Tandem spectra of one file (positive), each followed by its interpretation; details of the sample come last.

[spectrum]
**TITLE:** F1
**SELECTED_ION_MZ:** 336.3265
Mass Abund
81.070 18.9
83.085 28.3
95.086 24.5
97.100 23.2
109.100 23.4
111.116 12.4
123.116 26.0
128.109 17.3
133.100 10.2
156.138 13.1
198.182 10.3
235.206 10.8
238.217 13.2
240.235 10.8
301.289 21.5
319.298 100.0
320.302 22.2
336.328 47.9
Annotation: Tentatively the lipid FA 22:2 amide (C22H41NO, [M+H]+). RT = 6.9 min.
Peak assignments: 336.328 precursor; 319.298 C22H39O+ loss of NH3; 301.289 C22H37+ loss of H2O + NH3; 238.217 C15H28NO+ loss of C7H14; 235.206 C16H27O+; 156.138 C9H18NO+; 133.100 C10H13+; 123.116 C9H15+; 111.116 C8H15+; 97.100 C7H13+; 95.086 C7H11+; 83.085 C6H11+; 81.070 C6H9+

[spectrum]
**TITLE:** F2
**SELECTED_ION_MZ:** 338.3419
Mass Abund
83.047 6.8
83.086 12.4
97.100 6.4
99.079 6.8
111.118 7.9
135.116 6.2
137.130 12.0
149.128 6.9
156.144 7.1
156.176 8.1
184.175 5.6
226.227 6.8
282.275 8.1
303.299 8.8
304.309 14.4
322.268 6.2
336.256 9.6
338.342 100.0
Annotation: Ion formula probably C22H44NO+. RT = 6.8 min

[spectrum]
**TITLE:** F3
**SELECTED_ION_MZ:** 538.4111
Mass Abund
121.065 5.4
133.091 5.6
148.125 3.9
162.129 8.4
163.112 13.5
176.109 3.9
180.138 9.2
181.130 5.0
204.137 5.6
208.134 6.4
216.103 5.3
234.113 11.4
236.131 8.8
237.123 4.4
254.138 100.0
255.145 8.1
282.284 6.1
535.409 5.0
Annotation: Ion formula probably C31H56NO6+. A better scan would help confirm this. RT = 6.9 min.
Peak assignments: 254.138 C13H20NO4+; 234.113 C13H16NO3+; 216.103 C13H14NO2+; 208.134 C12H18NO2+; 204.137 C13H18NO+; 180.138 C11H18NO+; 163.112 C11H15O+; 121.065 C8H9O+

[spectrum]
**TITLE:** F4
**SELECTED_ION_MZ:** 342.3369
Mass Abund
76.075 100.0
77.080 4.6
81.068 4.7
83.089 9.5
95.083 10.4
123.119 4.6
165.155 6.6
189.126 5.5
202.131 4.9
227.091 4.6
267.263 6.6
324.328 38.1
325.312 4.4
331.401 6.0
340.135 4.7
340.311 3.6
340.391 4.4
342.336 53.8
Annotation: Ion C21H44NO2+, likely [M+H]+ of C21H43NO2; structure open. A better scan would help confirm this. RT = 6.3 min.
Peak assignments: 342.336 precursor; 324.328 C21H42NO+ loss of H2O; 76.075 C3H10NO+
Chance of each structure for C21H43NO2 [M+H]+: N-(3-hydroxypropyl)octadecanamide, CCCCCCCCCCCCCCCCCC(=O)NCCCO (0.13); NAE 19:0, CCCCCCCCCCCCCCCCCCC(=O)NCCO (0.03); none of these (0.84)

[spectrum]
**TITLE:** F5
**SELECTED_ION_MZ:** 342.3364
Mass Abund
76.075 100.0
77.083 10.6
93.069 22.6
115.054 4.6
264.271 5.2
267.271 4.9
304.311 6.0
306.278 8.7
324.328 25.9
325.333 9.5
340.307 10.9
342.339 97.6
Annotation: Ion C21H44NO2+, likely [M+H]+ of C21H43NO2; structure open. A better scan would help confirm this. RT = 6.3 min.
Peak assignments: 342.339 precursor; 93.069 C7H9+; 76.075 C3H10NO+
Chance of each structure for C21H43NO2 [M+H]+: N-(3-hydroxypropyl)octadecanamide, CCCCCCCCCCCCCCCCCC(=O)NCCCO (0.12); NAE 19:0, CCCCCCCCCCCCCCCCCCC(=O)NCCO (0.03); none of these (0.85)

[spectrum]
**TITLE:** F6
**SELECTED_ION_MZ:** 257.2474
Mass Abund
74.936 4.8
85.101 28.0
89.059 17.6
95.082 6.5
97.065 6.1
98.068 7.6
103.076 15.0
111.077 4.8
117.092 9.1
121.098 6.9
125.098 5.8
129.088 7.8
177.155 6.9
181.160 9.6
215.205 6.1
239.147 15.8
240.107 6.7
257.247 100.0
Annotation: Ion C16H33O2+, likely [M+H]+ of C16H32O2; structure open. RT = 6.6 min

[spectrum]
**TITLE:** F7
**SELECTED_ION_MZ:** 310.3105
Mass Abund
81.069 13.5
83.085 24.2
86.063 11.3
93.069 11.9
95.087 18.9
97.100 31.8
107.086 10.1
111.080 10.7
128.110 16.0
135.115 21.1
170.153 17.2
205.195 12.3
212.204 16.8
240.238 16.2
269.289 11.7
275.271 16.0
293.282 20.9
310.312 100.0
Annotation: Likely the lipid FA 20:1 amide (C20H39NO, [M+H]+). RT = 6.7 min

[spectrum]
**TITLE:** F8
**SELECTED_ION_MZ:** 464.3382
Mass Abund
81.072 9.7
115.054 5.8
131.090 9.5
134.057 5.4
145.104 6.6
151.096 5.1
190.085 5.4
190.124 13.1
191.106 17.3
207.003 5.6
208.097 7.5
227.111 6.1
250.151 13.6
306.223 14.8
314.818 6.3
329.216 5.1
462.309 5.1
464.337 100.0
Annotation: No confident match or formula. RT = 6.4 min

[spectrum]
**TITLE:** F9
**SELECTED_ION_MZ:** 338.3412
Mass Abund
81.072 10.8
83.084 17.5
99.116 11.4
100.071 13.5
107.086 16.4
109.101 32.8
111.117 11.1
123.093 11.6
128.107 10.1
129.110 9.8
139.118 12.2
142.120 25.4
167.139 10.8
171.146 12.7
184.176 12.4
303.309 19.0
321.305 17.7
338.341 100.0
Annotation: Ion formula probably C22H44NO+. RT = 6.8 min

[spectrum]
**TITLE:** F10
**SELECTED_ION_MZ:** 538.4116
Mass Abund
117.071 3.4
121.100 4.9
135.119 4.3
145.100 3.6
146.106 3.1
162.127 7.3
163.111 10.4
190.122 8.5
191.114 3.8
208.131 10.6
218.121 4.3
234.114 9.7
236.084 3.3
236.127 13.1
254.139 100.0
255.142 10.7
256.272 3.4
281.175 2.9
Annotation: Ion formula probably C31H56NO6+. A better scan would help confirm this. RT = 6.9 min.
Peak assignments: 254.139 C13H20NO4+; 236.127 C13H18NO3+; 190.122 C12H16NO+; 163.111 C11H15O+; 162.127 C11H16N+; 121.100 C9H13+

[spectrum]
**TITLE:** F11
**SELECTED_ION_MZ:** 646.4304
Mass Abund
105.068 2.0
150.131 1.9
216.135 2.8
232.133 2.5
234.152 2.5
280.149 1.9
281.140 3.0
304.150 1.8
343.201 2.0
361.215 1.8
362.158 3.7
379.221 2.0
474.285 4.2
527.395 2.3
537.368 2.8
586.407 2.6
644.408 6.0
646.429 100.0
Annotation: Precursor loses C2H4O2 to 586.407. RT = 6.8 min

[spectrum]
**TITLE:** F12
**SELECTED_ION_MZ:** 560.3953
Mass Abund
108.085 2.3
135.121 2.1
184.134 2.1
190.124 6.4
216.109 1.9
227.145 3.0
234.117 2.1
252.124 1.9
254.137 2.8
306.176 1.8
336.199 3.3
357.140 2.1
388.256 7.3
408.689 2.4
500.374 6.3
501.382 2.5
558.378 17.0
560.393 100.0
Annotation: Ion formula probably C31H55NNaO6+. Another ion of the same compound would help confirm this. RT = 6.9 min

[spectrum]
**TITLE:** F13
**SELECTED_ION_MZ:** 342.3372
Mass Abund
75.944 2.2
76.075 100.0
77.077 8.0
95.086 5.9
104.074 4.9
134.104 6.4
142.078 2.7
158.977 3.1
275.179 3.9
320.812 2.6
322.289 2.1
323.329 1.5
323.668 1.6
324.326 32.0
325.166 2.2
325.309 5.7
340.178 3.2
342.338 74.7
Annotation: Tentatively N-(2-hydroxypropyl)octadecanamide, CCCCCCCCCCCCCCCCCC(=O)NCC(C)O or a related isomer (C21H43NO2, [M+H]+). Class: Fatty Acyls. RT = 6.3 min.
Peak assignments: 342.338 precursor; 325.309 C21H41O2+ loss of NH3; 324.326 C21H42NO+ loss of H2O; 95.086 C7H11+; 76.075 C3H10NO+
Chance of each structure for C21H43NO2 [M+H]+: N-(2-hydroxypropyl)octadecanamide, CCCCCCCCCCCCCCCCCC(=O)NCC(C)O (0.56); none of these (0.44)

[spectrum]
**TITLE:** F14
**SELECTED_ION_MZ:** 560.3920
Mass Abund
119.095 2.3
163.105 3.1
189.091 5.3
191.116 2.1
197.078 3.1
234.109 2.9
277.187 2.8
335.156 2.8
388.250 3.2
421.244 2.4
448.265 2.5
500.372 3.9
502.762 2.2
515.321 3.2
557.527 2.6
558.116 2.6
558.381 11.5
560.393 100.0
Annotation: Ion formula probably C31H55NNaO6+. Another ion of the same compound would help confirm this. RT = 6.9 min

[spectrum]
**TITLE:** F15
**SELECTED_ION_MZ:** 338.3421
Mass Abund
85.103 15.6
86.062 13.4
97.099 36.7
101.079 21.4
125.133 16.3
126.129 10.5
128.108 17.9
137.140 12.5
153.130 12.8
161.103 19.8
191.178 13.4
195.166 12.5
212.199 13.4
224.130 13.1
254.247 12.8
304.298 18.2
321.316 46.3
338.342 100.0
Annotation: Ion formula probably C22H44NO+. RT = 6.8 min

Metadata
Mass spectrometer: maXis
Run type: blank
Project: AMG 500 09202016
Keywords: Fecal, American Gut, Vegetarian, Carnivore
